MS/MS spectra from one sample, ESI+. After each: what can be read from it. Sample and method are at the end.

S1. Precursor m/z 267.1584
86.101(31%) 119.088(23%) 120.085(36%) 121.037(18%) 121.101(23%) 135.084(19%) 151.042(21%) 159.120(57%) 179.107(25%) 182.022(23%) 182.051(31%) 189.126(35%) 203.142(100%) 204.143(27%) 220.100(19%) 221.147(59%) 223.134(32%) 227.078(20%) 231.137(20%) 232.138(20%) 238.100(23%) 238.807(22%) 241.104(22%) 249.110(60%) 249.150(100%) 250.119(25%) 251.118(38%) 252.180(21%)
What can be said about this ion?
Ion formula C15H23O4+; adduct and structure open. Some main peaks are unassigned, so the spectrum may be mixed. Elutes at 2.8 min.

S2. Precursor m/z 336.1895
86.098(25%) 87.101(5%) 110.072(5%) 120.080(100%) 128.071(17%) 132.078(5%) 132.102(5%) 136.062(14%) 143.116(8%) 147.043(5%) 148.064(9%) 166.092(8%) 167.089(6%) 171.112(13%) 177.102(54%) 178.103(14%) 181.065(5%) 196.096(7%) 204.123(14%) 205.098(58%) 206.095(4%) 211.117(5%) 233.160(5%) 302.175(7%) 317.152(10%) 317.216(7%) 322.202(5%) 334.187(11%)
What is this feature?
[M+H]+ of C17H25N3O4; a weak lead is Gly-Leu-Phe, CC(C)CC(NC(=O)CN)C(=O)NC(Cc1ccccc1)C(=O)O or something close to it. (p = 0.51). Elutes at 2.8 min.
Peak formulas, by exact mass: 205.098 = C11H13N2O2+; 204.123 = C9H18NO4+; 181.065 = C13H9O+; 177.102 = C10H13N2O+; 171.112 = C8H15N2O2+; 136.062 = C7H8N2O+•; 132.102 = C6H14NO2+; 128.071 = C6H10NO2+; 120.080 = C8H10N+; 110.072 = C5H8N3+

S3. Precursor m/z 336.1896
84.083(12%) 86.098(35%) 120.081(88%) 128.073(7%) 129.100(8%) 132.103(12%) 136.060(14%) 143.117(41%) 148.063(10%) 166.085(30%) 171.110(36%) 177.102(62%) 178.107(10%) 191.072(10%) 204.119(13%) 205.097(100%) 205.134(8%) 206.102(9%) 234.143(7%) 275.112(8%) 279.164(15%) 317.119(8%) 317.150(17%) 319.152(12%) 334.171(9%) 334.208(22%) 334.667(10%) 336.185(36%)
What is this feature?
[M+H]+ of C17H25N3O4; a weak lead is Gly-Leu-Phe, CC(C)CC(NC(=O)CN)C(=O)NC(Cc1ccccc1)C(=O)O or something close to it. A better scan would help confirm this. (p = 0.51). Elutes at 2.8 min.
Peak formulas, by exact mass: 205.134 = C12H17N2O+; 205.097 = C11H13N2O2+; 177.102 = C10H13N2O+; 148.063 = C8H8N2O+•; 143.117 = C7H15N2O+; 136.060 = C4H10NO4+; 132.103 = C6H14NO2+; 120.081 = C8H10N+

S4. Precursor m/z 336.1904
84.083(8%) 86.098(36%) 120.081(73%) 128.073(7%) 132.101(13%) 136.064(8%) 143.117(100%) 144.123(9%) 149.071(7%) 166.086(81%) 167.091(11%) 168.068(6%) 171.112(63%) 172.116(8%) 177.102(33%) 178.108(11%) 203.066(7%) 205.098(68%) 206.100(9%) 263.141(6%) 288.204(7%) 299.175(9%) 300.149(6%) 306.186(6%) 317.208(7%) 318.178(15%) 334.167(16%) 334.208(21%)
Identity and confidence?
[M+H]+ of C17H25N3O4; a weak lead is Gly-Leu-Phe, CC(C)CC(NC(=O)CN)C(=O)NC(Cc1ccccc1)C(=O)O or something close to it. A better scan would help confirm this. (p = 0.51). Elutes at 2.9 min.
Peak formulas, by exact mass: 205.098 = C11H13N2O2+; 177.102 = C10H13N2O+; 166.086 = C9H12NO2+; 149.071 = C8H9N2O+; 143.117 = C7H15N2O+; 132.101 = C6H14NO2+; 120.081 = C8H10N+

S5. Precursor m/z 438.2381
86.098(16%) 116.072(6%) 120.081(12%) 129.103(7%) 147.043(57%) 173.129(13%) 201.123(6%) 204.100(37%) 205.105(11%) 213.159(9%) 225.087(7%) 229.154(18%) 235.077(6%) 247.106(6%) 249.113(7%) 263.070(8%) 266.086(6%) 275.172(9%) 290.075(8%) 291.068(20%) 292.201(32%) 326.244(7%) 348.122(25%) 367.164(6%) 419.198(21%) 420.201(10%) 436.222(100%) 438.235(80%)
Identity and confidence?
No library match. No formula scored well. Small ions: 173.129 C8H17N2O2+, 129.103 C6H13N2O+, 120.081 C8H10N+. Elutes at 2.9 min.

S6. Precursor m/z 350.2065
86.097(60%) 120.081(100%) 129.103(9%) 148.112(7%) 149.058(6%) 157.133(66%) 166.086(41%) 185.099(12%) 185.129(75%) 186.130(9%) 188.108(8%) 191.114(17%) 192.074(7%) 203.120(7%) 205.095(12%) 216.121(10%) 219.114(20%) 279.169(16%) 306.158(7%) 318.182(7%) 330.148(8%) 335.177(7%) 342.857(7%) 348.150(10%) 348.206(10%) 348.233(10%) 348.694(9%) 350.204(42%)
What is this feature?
[M+H]+ of C18H27N3O4; a weak lead is Ala-Leu-Phe, CC(C)CC(NC(=O)C(C)N)C(=O)NC(Cc1ccccc1)C(=O)O or something close to it. A better scan would help confirm this. (p = 0.50). Elutes at 2.9 min.
Chance of each structure for C18H27N3O4 [M+H]+: Ala-Phe-Leu, CC(C)CC(NC(=O)C(Cc1ccccc1)NC(=O)C(C)N)C(=O)O (14%); Ala-Leu-Phe, CC(C)CC(NC(=O)C(C)N)C(=O)NC(Cc1ccccc1)C(=O)O (13%); Ala-Phe-Ile, CCC(C)C(NC(=O)C(Cc1ccccc1)NC(=O)C(C)N)C(=O)O (8%); Ala-Ile-Phe, CCC(C)C(NC(=O)C(C)N)C(=O)NC(Cc1ccccc1)C(=O)O (6%); Leu-Ala-Phe, CC(C)CC(N)C(=O)NC(C)C(=O)NC(Cc1ccccc1)C(=O)O (5%); not listed (54%)
Peak formulas, by exact mass: 350.204 = precursor; 318.182 = C17H24N3O3+; 279.169 = C15H23N2O3+; 219.114 = C12H15N2O2+; 185.129 = C9H17N2O2+; 166.086 = C9H12NO2+; 157.133 = C8H17N2O+; 148.112 = C10H14N+; 129.103 = C6H13N2O+; 120.081 = C8H10N+; 86.097 = C5H12N+

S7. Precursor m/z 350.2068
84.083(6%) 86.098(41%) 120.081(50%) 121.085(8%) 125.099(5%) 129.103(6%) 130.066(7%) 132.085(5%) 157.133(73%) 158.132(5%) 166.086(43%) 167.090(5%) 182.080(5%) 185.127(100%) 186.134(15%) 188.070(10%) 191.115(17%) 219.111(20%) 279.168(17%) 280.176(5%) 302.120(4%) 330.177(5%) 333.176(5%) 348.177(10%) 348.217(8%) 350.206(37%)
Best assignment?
Ion formula C18H28N3O4+; adduct and structure open. A better scan would help confirm this. Elutes at 2.9 min.

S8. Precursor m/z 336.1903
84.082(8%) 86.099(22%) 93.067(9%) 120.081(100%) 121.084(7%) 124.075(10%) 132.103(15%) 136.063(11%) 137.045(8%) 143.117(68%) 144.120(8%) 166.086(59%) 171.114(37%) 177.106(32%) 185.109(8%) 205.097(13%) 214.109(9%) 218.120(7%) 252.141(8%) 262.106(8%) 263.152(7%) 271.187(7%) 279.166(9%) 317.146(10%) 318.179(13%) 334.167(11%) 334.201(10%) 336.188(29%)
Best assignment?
Likely formula C17H25N3O4 ([M+H]+, ion C17H26N3O4+). (p = 0.80). Elutes at 2.9 min.
Chance of each structure for C17H25N3O4 [M+H]+: Gly-Leu-Phe, CC(C)CC(NC(=O)CN)C(=O)NC(Cc1ccccc1)C(=O)O (21%); Leu-Gly-Phe, CC(C)CC(N)C(=O)NCC(=O)NC(Cc1ccccc1)C(=O)O (11%); Ile-Gly-Phe, CCC(C)C(N)C(=O)NCC(=O)NC(Cc1ccccc1)C(=O)O (6%); Phe-Gly-Leu, CC(C)CC(NC(=O)CNC(=O)C(N)Cc1ccccc1)C(=O)O (5%); not listed (57%)
Peak formulas, by exact mass: 336.188 = precursor; 205.097 = C11H13N2O2+; 166.086 = C9H12NO2+; 143.117 = C7H15N2O+; 136.063 = C7H8N2O+•; 124.075 = C7H10NO+; 120.081 = C8H10N+

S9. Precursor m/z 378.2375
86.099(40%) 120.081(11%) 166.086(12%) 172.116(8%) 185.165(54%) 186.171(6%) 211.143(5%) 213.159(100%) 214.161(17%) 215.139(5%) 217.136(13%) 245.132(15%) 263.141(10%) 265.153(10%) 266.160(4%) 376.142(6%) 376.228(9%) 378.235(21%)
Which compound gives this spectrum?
Tentative composition C20H32N3O4+. A better scan would help confirm this. Elutes at 2.9 min.

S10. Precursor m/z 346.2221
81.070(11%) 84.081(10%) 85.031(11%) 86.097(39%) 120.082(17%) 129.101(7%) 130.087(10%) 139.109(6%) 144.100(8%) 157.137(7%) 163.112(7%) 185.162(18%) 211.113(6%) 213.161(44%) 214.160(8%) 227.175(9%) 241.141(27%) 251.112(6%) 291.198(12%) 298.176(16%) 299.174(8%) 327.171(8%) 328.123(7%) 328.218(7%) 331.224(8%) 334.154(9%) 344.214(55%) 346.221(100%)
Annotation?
Tentative composition C17H32NO6+. The call may need more than this one scan. Elutes at 2.9 min.

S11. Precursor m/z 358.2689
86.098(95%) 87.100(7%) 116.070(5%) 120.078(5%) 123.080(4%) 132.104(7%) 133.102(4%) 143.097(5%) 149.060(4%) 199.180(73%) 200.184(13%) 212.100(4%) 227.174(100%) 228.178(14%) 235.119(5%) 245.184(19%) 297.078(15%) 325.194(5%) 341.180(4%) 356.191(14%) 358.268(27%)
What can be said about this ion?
Likely formula C18H35N3O4 ([M+H]+, ion C18H36N3O4+). A better scan would help confirm this. (p = 0.91). Elutes at 2.9 min.
Chance of each structure for C18H35N3O4 [M+H]+: Leu-leu-leu, CC(C)CC(N)C(=O)NC(CC(C)C)C(=O)NC(CC(C)C)C(=O)O (6%); Ile-Ile-Ile, CCC(C)C(N)C(=O)NC(C(=O)NC(C(=O)O)C(C)CC)C(C)CC (4%); not listed (90%)
Peak formulas, by exact mass: 358.268 = precursor; 227.174 = C12H23N2O2+; 199.180 = C11H23N2O+; 149.060 = C9H9O2+; 133.102 = C10H13+; 123.080 = C8H11O+; 116.070 = C5H10NO2+

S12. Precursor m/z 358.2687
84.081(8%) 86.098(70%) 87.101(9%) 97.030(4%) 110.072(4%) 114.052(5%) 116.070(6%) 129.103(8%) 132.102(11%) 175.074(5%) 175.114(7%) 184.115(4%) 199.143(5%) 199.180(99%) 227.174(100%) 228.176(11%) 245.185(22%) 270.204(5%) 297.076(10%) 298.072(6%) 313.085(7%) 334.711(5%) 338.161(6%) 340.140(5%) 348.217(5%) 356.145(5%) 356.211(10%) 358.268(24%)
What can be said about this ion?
Likely formula C18H35N3O4 ([M+H]+, ion C18H36N3O4+). A better scan would help confirm this. (p = 0.93). Elutes at 2.9 min.
Peak formulas, by exact mass: 358.268 = precursor; 227.174 = C12H23N2O2+; 199.180 = C11H23N2O+; 199.143 = C10H19N2O2+; 132.102 = C6H14NO2+; 116.070 = C5H10NO2+; 110.072 = C5H8N3+; 84.081 = C5H10N+

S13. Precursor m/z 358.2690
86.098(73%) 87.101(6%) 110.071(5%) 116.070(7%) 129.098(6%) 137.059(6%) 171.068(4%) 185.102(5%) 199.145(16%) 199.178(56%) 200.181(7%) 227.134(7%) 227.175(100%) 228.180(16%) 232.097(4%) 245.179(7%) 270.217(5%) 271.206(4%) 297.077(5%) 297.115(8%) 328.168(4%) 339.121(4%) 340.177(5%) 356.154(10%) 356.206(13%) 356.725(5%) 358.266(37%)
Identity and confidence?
Ion formula C18H36N3O4+; adduct and structure open. A better scan would help confirm this. Elutes at 3.0 min.

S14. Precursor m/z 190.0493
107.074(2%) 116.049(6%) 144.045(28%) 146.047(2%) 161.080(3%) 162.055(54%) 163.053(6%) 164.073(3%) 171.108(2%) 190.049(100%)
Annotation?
Likely formula C10H7NO3 ([M+H]+, ion C10H8NO3+). A better scan would help confirm this. (p = 0.92). Elutes at 3.0 min.
Chance of each structure for C10H7NO3 [M+H]+: Kynurenic acid, O=C(O)c1cc(=O)c2ccccc2[nH]1 (28%); 8-hydroxy-2-quinolinecarboxylic acid, O=C(O)c1ccc2cccc(O)c2n1 (8%); not listed (64%)
Peak formulas, by exact mass: 190.049 = precursor; 162.055 = C9H8NO2+; 144.045 = C9H6NO+; 116.049 = C8H6N+

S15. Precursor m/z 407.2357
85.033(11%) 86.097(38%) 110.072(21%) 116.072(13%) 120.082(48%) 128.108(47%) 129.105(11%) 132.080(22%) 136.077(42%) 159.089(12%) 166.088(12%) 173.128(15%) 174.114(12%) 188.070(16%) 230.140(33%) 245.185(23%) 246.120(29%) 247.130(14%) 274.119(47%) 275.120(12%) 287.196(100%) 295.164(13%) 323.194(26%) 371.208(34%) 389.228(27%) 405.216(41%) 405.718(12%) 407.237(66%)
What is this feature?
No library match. No formula scored well. Mass differences fit C6H10O5 to 245.185. Small ions: 132.080 C9H10N+, 128.108 C7H14NO+. Elutes at 3.0 min.

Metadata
Organism: Mus musculus
Mass spectrometer: maXis
Time: 2-3 months
Method: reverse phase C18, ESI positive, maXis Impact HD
Material: feces
Extract: ethanol-water (9:1)
Strain: FVB
Treatment: normal chow diet
Antibiotics: none
Title: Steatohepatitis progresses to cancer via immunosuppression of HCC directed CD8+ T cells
